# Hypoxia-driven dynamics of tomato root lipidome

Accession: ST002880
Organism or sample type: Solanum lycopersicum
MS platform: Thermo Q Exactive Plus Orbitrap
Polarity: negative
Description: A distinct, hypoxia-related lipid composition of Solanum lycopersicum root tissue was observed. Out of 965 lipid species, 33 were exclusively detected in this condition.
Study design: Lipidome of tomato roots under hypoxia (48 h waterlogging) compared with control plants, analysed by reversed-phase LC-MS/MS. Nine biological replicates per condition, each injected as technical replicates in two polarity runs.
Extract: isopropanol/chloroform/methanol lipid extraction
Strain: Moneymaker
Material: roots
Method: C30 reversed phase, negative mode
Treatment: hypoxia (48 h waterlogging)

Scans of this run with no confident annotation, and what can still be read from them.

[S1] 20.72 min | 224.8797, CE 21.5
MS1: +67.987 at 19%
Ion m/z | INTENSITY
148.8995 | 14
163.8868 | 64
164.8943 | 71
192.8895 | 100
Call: Likely inorganic or metal-containing ion. Estimated probability 0.80.

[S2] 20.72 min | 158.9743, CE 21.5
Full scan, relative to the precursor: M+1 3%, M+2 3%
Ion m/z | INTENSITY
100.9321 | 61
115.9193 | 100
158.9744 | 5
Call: Likely inorganic or metal-containing ion. Estimated probability 0.80.

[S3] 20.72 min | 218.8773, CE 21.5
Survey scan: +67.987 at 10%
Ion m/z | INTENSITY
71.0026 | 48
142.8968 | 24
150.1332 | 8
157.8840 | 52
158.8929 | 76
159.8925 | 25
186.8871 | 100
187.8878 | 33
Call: Likely inorganic or metal-containing ion. Estimated probability 0.80.

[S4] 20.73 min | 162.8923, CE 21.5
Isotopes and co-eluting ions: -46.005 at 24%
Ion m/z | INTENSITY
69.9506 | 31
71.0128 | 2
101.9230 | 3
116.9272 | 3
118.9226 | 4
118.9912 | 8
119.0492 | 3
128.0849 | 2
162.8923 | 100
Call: Likely inorganic or metal-containing ion. Estimated probability 0.80.

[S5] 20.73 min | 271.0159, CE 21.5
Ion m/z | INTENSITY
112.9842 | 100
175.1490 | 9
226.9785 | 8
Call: Likely inorganic or metal-containing ion. A better scan would help confirm this. Estimated probability 0.78.

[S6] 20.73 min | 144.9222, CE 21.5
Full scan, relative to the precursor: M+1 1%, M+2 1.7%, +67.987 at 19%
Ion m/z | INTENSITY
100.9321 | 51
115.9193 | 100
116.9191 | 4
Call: Likely inorganic or metal-containing ion. Estimated probability 0.80.

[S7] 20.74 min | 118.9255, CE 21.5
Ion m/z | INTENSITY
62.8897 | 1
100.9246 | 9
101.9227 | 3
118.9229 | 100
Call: Likely inorganic or metal-containing ion. A better scan would help confirm this. Estimated probability 0.78.

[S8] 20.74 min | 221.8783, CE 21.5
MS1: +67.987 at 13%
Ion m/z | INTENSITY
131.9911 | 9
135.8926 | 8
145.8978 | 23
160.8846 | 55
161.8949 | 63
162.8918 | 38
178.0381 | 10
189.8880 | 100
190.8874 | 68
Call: Likely inorganic or metal-containing ion. Estimated probability 0.80.

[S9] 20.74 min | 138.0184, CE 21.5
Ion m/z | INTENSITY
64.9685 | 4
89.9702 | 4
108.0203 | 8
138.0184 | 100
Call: Likely inorganic or metal-containing ion. A better scan would help confirm this. Estimated probability 0.78.

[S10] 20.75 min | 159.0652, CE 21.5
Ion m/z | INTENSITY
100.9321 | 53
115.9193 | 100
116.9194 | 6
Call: Likely inorganic or metal-containing ion. Estimated probability 0.80. The spectrum may be mixed.

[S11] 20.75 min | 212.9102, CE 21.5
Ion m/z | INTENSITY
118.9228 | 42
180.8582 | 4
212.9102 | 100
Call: Likely inorganic or metal-containing ion. Estimated probability 0.80.

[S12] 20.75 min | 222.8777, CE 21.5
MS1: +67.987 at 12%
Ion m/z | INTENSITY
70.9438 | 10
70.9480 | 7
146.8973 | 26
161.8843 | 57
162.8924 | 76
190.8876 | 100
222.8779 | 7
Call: Likely inorganic or metal-containing ion. Estimated probability 0.80.

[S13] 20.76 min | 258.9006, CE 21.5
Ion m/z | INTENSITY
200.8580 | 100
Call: Likely inorganic or metal-containing ion. A better scan would help confirm this. Estimated probability 0.78.

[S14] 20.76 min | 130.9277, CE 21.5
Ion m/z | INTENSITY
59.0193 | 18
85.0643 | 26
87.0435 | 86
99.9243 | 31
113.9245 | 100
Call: Likely inorganic or metal-containing ion. Estimated probability 0.80. The spectrum may be mixed.

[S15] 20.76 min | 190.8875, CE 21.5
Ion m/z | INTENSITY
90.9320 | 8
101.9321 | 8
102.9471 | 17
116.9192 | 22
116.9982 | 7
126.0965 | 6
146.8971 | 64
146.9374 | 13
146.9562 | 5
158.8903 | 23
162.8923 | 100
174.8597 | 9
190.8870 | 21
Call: Likely inorganic or metal-containing ion. Estimated probability 0.80. The spectrum may be mixed.

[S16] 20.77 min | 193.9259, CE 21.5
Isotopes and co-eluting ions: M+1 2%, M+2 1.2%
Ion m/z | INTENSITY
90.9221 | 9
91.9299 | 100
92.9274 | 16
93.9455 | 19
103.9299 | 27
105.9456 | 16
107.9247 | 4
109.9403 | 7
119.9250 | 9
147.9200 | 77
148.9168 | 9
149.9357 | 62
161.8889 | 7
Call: Likely inorganic or metal-containing ion. Estimated probability 0.80.

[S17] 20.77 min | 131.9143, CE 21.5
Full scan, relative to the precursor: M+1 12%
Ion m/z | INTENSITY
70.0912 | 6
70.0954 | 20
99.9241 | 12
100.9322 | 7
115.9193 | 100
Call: Likely inorganic or metal-containing ion. A better scan would help confirm this. Estimated probability 0.78.

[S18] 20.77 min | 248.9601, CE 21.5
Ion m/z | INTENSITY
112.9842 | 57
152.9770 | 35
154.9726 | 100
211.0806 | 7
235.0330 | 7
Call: Likely inorganic or metal-containing ion. Estimated probability 0.80.

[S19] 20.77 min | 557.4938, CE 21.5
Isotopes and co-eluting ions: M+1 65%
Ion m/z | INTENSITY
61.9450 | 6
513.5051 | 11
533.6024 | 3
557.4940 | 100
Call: Tentative composition C37H65O3-.

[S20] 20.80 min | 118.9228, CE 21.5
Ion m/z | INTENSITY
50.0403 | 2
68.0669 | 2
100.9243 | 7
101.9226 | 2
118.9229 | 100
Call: Likely inorganic or metal-containing ion. A better scan would help confirm this. Estimated probability 0.78.

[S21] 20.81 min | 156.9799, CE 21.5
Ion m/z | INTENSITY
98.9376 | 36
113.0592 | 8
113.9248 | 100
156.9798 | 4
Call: Likely inorganic or metal-containing ion. Estimated probability 0.80.

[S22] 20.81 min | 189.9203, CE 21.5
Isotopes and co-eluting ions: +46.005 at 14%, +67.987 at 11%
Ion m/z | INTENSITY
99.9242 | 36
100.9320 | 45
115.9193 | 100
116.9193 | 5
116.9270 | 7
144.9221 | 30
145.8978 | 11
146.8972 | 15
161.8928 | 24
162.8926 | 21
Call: Likely inorganic or metal-containing ion. Estimated probability 0.80.

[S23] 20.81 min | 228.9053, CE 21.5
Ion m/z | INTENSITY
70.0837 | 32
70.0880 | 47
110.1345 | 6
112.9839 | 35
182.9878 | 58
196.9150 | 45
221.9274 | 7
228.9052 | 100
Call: Likely inorganic or metal-containing ion. Estimated probability 0.80. The spectrum may be mixed.

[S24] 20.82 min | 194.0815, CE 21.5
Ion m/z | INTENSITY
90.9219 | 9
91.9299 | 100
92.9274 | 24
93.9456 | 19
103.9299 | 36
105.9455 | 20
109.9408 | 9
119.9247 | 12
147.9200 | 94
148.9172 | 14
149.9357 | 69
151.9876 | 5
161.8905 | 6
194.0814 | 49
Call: Likely inorganic or metal-containing ion. Estimated probability 0.80. The spectrum may be mixed.

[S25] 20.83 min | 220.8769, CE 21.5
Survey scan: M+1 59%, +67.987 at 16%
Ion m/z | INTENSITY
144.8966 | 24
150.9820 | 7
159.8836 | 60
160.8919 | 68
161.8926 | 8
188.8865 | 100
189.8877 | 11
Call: Likely inorganic or metal-containing ion. Estimated probability 0.80.

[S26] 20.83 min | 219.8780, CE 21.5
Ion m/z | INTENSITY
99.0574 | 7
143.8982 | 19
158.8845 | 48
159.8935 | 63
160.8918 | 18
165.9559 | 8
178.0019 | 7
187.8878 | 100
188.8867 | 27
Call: Likely inorganic or metal-containing ion. Estimated probability 0.80.

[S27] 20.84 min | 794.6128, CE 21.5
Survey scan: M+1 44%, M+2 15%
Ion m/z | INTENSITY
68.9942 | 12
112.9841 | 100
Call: Tentative composition C44H85NNaO9-. This ion alone may not settle the call.

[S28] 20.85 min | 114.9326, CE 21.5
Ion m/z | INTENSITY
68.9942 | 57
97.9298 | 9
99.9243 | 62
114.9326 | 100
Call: Likely inorganic or metal-containing ion. A better scan would help confirm this. Estimated probability 0.78. The spectrum may be mixed.

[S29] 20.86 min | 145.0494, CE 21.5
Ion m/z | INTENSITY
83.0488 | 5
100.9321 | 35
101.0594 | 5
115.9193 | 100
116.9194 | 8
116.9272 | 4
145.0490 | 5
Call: Likely inorganic or metal-containing ion. Estimated probability 0.80. The spectrum may be mixed.
